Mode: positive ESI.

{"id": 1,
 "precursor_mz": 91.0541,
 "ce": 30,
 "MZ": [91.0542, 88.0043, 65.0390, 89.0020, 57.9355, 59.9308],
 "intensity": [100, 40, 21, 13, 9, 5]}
Tentative composition C7H7+. RT = 0.5 min

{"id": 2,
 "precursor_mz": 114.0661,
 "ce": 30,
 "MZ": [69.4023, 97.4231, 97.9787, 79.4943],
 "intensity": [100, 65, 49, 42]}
Composition C4H8N3O+; not identified further. This ion alone may not settle the call. Some main peaks are unassigned, so the spectrum may be mixed. RT = 0.8 min

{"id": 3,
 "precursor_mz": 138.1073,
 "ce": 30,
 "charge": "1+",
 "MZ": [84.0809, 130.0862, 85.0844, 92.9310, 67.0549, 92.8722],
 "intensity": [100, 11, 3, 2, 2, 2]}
No confident formula. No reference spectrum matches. RT = 0.6 min

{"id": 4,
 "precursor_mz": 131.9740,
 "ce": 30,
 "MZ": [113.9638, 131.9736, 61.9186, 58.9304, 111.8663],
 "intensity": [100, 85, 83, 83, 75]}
Reads as inorganic or metal-containing ion. (p = 0.65) The spectrum may be mixed. RT = 0.1 min

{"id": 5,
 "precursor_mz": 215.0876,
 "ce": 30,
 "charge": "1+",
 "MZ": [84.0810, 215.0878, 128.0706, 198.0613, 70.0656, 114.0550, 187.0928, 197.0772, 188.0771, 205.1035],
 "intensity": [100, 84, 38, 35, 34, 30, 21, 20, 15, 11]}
Neutral losses: NH3 to 198.0613, H2O to 197.0772, HCN to 188.0771, CO to 187.0928. No confident formula. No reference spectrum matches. RT = 0.7 min

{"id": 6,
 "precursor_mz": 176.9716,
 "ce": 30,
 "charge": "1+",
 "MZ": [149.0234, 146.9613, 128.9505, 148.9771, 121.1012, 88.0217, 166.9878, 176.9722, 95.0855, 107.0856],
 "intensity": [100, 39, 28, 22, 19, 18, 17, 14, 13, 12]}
Reads as inorganic or metal-containing ion. (p = 0.80). RT = 0.1 min

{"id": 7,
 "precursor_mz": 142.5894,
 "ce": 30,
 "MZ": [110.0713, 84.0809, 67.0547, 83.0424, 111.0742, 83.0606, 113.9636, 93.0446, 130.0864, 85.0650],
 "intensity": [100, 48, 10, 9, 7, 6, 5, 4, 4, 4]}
No confident formula. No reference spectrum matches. RT = 0.6 min

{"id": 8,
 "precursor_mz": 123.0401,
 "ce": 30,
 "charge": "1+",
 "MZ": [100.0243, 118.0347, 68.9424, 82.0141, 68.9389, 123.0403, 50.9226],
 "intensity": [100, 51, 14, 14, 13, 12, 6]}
Likely magnesium adduct ion: MgC4H7N2O+. (p = 0.89). RT = 0.7 min

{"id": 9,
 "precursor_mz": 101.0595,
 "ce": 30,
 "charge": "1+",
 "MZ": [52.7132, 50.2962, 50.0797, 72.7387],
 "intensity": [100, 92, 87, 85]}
Tentative composition C5H9O2+. A better scan would help confirm this. Some main peaks are unassigned, so the spectrum may be mixed. The spectrum may be mixed. RT = 0.4 min

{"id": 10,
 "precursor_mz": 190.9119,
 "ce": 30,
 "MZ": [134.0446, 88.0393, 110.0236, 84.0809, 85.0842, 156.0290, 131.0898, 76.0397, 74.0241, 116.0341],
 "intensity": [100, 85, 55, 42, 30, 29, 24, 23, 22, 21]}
Likely salt cluster ion: C2H2O4NaK2+. A better scan would help confirm this. (p = 0.95) The spectrum may be mixed. RT = 0.8 min

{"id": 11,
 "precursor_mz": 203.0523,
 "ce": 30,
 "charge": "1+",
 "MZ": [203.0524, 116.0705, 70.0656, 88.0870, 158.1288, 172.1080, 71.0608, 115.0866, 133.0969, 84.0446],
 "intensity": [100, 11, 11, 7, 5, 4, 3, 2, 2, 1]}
Fragments with one fitting formula: 84.0446 C4H6NO+. No confident formula. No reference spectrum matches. RT = 0.8 min

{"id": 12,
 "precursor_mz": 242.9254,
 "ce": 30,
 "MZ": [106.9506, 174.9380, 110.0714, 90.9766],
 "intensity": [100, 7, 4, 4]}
Likely salt cluster ion: C3H3O6Na3K+. (p = 0.97). RT = 0.7 min

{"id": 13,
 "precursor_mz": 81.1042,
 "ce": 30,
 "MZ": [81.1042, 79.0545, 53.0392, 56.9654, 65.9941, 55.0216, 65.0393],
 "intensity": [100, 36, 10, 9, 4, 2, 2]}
No confident formula. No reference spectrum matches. The spectrum may be mixed. RT = 0.2 min

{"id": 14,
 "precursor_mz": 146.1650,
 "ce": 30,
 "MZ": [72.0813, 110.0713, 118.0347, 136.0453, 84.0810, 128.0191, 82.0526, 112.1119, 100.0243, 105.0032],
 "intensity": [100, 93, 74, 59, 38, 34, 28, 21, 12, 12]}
Tentatively spermidine, NCCCCNCCCN (C7H19N3, [M+H]+). Some main peaks are unassigned, so the spectrum may be mixed. The spectrum may be mixed. RT = 0.6 min

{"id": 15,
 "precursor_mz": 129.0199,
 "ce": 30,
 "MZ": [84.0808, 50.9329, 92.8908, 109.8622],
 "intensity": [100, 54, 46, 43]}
Reads as inorganic or metal-containing ion. (p = 0.65) The spectrum may be mixed. RT = 0.7 min

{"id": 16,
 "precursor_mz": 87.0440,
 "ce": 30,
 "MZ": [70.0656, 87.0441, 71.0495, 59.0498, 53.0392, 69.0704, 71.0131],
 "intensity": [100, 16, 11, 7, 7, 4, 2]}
Fragments with one fitting formula: 71.0495 C4H7O+, 59.0498 C3H7O+. No confident formula. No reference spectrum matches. RT = 0.1 min

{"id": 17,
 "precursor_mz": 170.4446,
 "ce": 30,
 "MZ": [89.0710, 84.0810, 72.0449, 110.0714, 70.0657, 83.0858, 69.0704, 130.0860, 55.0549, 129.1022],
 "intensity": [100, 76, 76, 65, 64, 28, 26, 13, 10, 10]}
No confident formula. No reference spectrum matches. The spectrum may be mixed. RT = 0.6 min

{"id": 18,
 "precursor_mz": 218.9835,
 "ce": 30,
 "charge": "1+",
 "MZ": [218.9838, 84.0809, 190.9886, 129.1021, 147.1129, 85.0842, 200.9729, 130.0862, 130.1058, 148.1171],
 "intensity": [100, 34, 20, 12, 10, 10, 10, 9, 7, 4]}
Neutral losses: H2O to 200.9729, CO to 190.9886. No confident formula. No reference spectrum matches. RT = 0.7 min

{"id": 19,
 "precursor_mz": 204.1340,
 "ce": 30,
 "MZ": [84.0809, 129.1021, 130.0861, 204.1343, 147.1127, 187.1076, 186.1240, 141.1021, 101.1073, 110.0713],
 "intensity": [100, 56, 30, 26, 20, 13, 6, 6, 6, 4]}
Neutral losses: NH3 to 187.1076, C2H5NO2 to 129.1021. Assigned ions: 187.1076 C8H15N2O3+, 186.1240 C8H16N3O2+, 147.1127 C6H15N2O2+, 130.0861 C6H12NO2+, 129.1021 C6H13N2O+, 84.0809 C5H10N+. [M+H]+ of C8H17N3O3; a weak lead is GK dipeptide, NCCCCC(NC(=O)CN)C(=O)O or something close to it. Likely class: Carboxylic acids and derivatives. (p = 0.51). RT = 0.7 min.
Candidates for C8H17N3O3 [M+H]+, with the chance of each: 51% GK dipeptide, NCCCCC(NC(=O)CN)C(=O)O | 10% lysylglycine, NCCCCC(N)C(=O)NCC(=O)O | 39% something else

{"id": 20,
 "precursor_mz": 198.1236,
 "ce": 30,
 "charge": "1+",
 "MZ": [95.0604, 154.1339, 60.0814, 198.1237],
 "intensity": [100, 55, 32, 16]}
Neutral losses: CO2 to 154.1339. [M+H]+ of C9H15N3O2, probably Hercynine, C[N+](C)(C)C(Cc1cnc[nH]1)C(=O)[O-]. Likely class: Carboxylic acids and derivatives. (p = 0.71). RT = 0.8 min.
Candidates for C9H15N3O2 [M+H]+, with the chance of each: 71% Hercynine, C[N+](C)(C)C(Cc1cnc[nH]1)C(=O)[O-] | 29% something else

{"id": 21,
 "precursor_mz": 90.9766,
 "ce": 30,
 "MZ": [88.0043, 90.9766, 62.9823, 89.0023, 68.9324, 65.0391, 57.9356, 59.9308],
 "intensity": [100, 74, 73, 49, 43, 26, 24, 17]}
Reads as inorganic or metal-containing ion. A better scan would help confirm this. (p = 0.78). RT = 0.7 min

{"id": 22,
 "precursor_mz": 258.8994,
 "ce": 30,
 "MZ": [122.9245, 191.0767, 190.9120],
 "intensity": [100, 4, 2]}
Likely salt cluster ion: C3H3O6Na2K2+. (p = 0.97). RT = 0.7 min

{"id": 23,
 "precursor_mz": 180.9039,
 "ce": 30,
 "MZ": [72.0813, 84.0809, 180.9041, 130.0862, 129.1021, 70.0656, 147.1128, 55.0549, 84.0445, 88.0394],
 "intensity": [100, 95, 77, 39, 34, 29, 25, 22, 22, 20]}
No confident formula. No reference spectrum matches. RT = 0.8 min

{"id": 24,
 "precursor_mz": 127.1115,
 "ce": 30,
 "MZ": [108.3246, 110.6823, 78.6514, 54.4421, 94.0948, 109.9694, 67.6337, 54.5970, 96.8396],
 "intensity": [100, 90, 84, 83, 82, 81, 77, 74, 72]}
Tentative composition C8H15O+. A better scan would help confirm this. Some main peaks are unassigned, so the spectrum may be mixed. The spectrum may be mixed. RT = 0.1 min

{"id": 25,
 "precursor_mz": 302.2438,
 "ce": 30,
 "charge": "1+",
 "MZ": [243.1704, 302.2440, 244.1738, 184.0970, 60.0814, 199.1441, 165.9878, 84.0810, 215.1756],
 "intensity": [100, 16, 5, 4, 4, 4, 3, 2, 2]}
Neutral losses: C3H9N to 243.1704. Tentative composition C15H32N3O3+. (p = 0.64). RT = 0.8 min

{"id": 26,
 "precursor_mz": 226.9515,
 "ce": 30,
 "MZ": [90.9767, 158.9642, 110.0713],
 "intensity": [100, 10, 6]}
Likely salt cluster ion: C3HO4F3Na3+. (p = 0.97). RT = 0.7 min

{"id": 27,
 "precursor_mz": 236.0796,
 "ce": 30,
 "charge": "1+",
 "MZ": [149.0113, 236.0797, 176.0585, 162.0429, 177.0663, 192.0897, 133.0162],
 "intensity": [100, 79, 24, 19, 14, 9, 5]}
Neutral losses: C2H4O2 to 176.0585. Tentatively Hercynine, C[N+](C)(C)C(Cc1cnc[nH]1)C(=O)[O-] (C9H15N3O2, [M+K]+). Likely class: Carboxylic acids and derivatives. This ion alone may not settle the call. (p = 0.65). RT = 0.7 min

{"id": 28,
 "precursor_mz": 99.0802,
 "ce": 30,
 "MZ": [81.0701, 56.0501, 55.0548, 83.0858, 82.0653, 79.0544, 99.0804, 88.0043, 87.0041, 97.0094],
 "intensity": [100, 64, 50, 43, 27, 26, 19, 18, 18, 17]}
Neutral losses: H2O to 81.0701. Ion C6H11O+, likely [M+H]+ of C6H10O; structure open. The spectrum may be mixed. RT = 0.1 min

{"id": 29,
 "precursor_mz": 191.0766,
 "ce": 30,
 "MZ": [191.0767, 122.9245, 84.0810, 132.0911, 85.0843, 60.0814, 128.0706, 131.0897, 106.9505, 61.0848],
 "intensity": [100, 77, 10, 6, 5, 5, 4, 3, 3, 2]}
No confident formula. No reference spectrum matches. The spectrum may be mixed. RT = 0.7 min

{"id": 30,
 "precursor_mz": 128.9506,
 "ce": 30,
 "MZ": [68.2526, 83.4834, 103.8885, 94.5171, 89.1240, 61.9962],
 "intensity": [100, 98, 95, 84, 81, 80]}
Tentative composition C2H3Cl2O2+. Some main peaks are unassigned, so the spectrum may be mixed. The spectrum may be mixed. RT = 0.4 min

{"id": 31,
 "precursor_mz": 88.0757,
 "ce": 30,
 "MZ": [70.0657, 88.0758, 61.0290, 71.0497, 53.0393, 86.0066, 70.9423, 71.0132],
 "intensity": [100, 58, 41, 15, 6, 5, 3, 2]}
Neutral losses: NH3 to 71.0497, H2O to 70.0657. Ion C4H10NO+, likely [M+H]+ of C4H9NO; structure open. A better scan would help confirm this. (p = 0.84). RT = 0.5 min

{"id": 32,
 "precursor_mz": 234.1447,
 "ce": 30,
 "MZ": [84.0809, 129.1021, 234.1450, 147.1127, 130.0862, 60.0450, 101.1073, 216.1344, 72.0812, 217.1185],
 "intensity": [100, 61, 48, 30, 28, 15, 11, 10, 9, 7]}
Neutral losses: H2O to 216.1344. Likely Seryl-lysine, NCCCCC(NC(=O)C(N)CO)C(=O)O or a close isomer (C9H19N3O4, [M+H]+). Likely class: Carboxylic acids and derivatives. (p = 0.78). RT = 0.7 min.
Candidates for C9H19N3O4 [M+H]+, with the chance of each: 78% Seryl-lysine, NCCCCC(NC(=O)C(N)CO)C(=O)O | 22% something else

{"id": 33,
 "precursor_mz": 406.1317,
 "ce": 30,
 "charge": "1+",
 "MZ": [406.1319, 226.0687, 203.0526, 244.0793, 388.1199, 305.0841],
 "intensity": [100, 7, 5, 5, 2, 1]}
Neutral losses: C6H10O5 to 244.0793, C6H12O6 to 226.0687, C8H13NO5 to 203.0526. Peaks explained: 305.0841 C10H18NaO9+, 244.0793 C8H15NNaO6+, 226.0687 C8H13NNaO5+, 203.0526 C6H12NaO6+. Likely Gal.beta.1-4GlcNAc, CC(=O)NC1C(O)OC(CO)C(OC2OC(CO)C(O)C(O)C2O)C1O or a close isomer (C14H25NO11, [M+Na]+). Likely class: Organooxygen compounds. (p = 0.71). RT = 0.8 min.
Candidates for C14H25NO11 [M+Na]+, with the chance of each: 17% Glycan Lacto-N-biose, CC(=O)NC1C(O)OC(CO)C(O)C1OC1OC(CO)C(O)C(O)C1O | 8% CC(=O)NC1C(CO)OC(O)C(O)C1OC1OC(CO)C(O)C(O)C1O | 7% CC(=O)NC1C(O)OC(CO)C(O)C1OC1(CO)OC(CO)C(O)C1O | 5% GlcNAcbeta1-3Galbeta, CC(=O)NC1C(OC2C(O)C(O)OC(CO)C2O)OC(CO)C(O)C1O | 4% Gal.beta.1-4GlcNAc, CC(=O)NC1C(O)OC(CO)C(OC2OC(CO)C(O)C(O)C2O)C1O | 59% something else

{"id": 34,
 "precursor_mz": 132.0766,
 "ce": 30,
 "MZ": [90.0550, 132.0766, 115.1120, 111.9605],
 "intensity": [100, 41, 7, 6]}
Ion C4H10N3O2+, likely [M+H]+ of C4H9N3O2; structure open. Likely class: Carboxylic acids and derivatives. (p = 0.78). RT = 0.8 min.
Candidates for C4H9N3O2 [M+H]+, with the chance of each: 34% Creatine, CN(CC(=O)O)C(=N)N | 4% 2-carbamimidamidopropanoic acid, CC(NC(=N)N)C(=O)O | 62% something else

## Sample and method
MS platform: Thermo Scientific Q Exactive Plus
